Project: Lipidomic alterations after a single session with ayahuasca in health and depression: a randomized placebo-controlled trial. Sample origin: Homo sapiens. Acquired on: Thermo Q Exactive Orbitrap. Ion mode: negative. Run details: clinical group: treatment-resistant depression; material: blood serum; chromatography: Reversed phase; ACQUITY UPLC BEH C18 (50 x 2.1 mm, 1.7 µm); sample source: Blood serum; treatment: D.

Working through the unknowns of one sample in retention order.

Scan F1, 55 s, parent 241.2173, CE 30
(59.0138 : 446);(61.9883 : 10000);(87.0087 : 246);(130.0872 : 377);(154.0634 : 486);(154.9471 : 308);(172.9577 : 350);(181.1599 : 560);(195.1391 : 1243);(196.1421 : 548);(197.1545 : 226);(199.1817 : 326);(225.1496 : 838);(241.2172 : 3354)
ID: Best ion formula, uncertain: C15H29O2-. Some main peaks are unassigned, so the spectrum may be mixed.

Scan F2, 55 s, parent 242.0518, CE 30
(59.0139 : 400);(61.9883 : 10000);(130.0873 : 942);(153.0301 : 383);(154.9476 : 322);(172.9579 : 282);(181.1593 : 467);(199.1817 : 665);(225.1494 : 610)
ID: Best ion formula, uncertain: C6H12NO9-. The call may need more than this one scan. (p = 0.80)

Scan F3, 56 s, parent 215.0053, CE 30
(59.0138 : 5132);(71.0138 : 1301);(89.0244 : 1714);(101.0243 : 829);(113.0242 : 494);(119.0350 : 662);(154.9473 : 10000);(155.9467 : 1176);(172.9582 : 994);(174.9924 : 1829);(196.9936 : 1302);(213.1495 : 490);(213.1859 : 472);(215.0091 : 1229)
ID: Formula candidates: C5H11O5S2-, score 0.82. The first would be C5H12O5S2 as [M-H]-. Under C5H11O5S2-: main product ions: 172.9582 C2H5O5S2-, 154.9473 C2H3O4S2-, 119.0350 C4H7O4-, 113.0242 C5H5O3-, 101.0243 C4H5O3-, 89.0244 C3H5O3-, 71.0138 C3H3O2-, 59.0138 C2H3O2-. The spectrum may be mixed.
